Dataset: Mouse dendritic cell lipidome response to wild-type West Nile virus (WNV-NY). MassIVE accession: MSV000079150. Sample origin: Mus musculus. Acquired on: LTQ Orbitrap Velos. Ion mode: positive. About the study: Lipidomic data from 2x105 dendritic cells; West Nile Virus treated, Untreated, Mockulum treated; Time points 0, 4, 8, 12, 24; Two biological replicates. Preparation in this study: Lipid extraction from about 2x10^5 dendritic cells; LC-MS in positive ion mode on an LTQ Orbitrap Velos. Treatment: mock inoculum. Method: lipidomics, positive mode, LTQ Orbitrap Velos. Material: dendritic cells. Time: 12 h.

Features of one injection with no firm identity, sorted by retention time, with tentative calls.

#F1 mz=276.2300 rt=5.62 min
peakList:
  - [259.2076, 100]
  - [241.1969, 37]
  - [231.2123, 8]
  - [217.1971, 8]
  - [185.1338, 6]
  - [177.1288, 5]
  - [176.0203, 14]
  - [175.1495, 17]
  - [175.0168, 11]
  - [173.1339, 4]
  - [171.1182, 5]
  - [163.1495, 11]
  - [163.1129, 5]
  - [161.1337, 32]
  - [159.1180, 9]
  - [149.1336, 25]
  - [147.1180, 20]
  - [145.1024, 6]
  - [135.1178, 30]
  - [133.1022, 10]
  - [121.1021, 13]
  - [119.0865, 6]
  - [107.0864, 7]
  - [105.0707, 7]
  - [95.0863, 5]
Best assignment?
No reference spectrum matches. Formula: undetermined.

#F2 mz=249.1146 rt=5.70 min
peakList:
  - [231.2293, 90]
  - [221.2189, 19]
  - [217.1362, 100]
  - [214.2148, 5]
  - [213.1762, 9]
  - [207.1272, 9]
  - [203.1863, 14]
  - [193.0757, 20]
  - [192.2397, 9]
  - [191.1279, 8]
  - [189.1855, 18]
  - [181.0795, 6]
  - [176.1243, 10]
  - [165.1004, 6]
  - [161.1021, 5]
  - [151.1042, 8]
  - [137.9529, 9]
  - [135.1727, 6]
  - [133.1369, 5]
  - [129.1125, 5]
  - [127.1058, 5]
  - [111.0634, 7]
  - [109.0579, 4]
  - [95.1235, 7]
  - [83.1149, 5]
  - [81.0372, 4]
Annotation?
Ion formula probably C14H17O4+. This scan alone may not settle the call. Some main peaks are unassigned, so the spectrum may be mixed.

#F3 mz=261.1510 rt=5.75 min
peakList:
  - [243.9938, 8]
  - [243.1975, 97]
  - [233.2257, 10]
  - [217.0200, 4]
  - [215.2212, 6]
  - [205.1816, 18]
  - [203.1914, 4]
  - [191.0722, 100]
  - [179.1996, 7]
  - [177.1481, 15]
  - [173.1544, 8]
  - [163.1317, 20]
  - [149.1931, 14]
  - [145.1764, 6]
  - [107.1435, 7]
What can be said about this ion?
Ion formula probably C16H21O3+. Some main peaks are unassigned, so the spectrum may be mixed.

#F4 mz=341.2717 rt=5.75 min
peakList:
  - [341.2713, 55, "C20H37O4+ precursor"]
  - [323.2603, 15, "C20H35O3+ loss of H2O"]
  - [287.2238, 100, "C16H31O4+ loss of C4H6"]
  - [269.2131, 48, "C16H29O3+ loss of C4H8O"]
  - [251.2026, 16, "C16H27O2+ loss of C4H10O2"]
  - [241.2180, 5, "C15H29O2+ loss of C5H8O2"]
  - [233.1917, 5]
  - [223.2073, 26, "C15H27O+ loss of C5H10O3"]
  - [215.1810, 6]
  - [205.1965, 23, "C15H25+ loss of C5H12O4"]
  - [167.1443, 6, "C11H19O+ loss of C9H18O3"]
  - [153.1285, 7, "C10H17O+ loss of C10H20O3"]
  - [149.1335, 7, "C11H17+ loss of C9H20O4"]
  - [139.1129, 6, "C9H15O+"]
  - [135.1178, 8, "C10H15+"]
  - [125.0970, 4, "C8H13O+"]
  - [123.1178, 6, "C9H15+"]
  - [121.1021, 6, "C9H13+"]
  - [109.1020, 8, "C8H13+"]
  - [95.0863, 8, "C7H11+"]
What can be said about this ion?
Ion formula probably C20H37O4+. The call may need more than this one scan. Estimated probability 0.59.

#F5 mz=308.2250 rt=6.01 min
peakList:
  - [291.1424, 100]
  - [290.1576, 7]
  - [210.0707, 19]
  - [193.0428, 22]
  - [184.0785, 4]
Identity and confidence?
Ion formula probably C18H30NO3+. Some main peaks are unassigned, so the spectrum may be mixed.

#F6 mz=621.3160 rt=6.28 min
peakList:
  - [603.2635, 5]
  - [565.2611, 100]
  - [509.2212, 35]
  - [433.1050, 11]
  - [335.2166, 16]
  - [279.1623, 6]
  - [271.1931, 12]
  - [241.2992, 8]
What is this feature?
Composition C33H51O7P2+; not identified further. This scan alone may not settle the call.

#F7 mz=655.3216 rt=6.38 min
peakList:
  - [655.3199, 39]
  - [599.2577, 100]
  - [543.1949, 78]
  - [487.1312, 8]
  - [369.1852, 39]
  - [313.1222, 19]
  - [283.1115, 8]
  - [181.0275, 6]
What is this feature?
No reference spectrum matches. Candidate ion formulas, none certain: C40H44N2NaO5+ (score 0.21, explains 100%). Neutral losses: C4H8 to 599.2577.

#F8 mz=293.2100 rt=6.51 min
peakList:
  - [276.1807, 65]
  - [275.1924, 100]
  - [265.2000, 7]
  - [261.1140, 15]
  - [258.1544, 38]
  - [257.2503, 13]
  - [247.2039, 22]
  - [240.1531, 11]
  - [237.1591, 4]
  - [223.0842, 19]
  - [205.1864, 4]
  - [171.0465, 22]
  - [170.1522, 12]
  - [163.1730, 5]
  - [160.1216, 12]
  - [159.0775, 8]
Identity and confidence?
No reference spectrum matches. Formula: undetermined. Neutral losses: CH2O2 to 247.2039.

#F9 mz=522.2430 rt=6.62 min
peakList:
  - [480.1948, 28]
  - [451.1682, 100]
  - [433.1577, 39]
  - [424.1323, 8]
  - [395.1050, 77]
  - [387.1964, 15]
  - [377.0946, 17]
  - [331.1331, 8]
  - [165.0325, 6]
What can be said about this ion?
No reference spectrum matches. Candidate ion formulas, none certain: C23H42NO8P2+ (score 0.35, explains 100%); C32H32N3O4+ (score 0.27, explains 96%). Neutral losses: C3H6 to 480.1948.

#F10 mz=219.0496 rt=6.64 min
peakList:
  - [219.0493, 100, "C12H11O2S+ precursor"]
  - [177.0926, 12]
  - [164.0846, 3]
  - [163.0769, 3]
  - [141.0017, 64, "C6H5O2S+ (*S(=O)(=O)c1ccccc1)"]
  - [105.0457, 8]
  - [95.0501, 6, "C6H7O+ loss of C6H4OS"]
What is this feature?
Likely Diphenylsulfone, O=S(=O)(c1ccccc1)c1ccccc1 (C12H10O2S, [M+H]+). Class: Benzene and substituted derivatives. Estimated probability 0.86.
Candidates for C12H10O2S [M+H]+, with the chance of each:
86% Diphenylsulfone, O=S(=O)(c1ccccc1)c1ccccc1
14% something else

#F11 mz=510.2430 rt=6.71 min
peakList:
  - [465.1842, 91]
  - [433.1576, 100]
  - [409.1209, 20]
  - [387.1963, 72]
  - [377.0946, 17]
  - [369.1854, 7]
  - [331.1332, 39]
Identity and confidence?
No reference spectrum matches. Candidate ion formulas, none certain: C31H32N3O4+ (score 0.44, explains 87%). Neutral losses: C2H7N to 465.1842.

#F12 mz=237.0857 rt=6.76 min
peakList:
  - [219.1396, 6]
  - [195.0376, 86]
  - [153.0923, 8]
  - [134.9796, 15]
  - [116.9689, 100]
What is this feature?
Probably not a sample metabolite as such: calcium adduct ion, CaC8H21O3S+. Estimated probability 0.93.

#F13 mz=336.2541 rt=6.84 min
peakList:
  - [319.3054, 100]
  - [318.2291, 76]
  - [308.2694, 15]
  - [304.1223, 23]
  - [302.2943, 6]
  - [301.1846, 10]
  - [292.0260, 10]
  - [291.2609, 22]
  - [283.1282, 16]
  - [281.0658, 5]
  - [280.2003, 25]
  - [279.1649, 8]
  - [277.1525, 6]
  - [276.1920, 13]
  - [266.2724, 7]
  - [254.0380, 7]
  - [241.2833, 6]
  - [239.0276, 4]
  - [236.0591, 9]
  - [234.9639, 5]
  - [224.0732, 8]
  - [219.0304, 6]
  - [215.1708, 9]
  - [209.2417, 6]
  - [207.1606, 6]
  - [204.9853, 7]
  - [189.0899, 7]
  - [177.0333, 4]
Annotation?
Ion formula probably C18H35NNaO3+.

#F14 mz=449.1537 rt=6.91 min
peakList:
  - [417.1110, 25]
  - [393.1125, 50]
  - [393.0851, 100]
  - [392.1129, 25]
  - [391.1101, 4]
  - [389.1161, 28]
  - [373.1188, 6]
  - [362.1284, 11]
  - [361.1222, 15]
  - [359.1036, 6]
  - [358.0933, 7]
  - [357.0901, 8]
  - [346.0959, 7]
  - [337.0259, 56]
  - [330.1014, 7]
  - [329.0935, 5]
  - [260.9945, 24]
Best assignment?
Ion formula probably C19H31O8P2+. This scan alone may not settle the call.

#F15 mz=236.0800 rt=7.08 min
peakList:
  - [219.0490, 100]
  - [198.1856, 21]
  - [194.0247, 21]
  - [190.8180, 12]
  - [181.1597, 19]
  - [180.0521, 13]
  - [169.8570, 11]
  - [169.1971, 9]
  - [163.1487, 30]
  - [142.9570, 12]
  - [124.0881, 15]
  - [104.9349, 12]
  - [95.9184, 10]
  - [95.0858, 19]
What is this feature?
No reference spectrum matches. Formula: undetermined. By mass alone: 124.0881 C6H10N3+.

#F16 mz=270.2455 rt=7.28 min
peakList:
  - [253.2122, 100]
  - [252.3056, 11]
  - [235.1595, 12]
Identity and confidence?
Composition C16H32NO2+; not identified further. This scan alone may not settle the call. Some main peaks are unassigned, so the spectrum may be mixed.
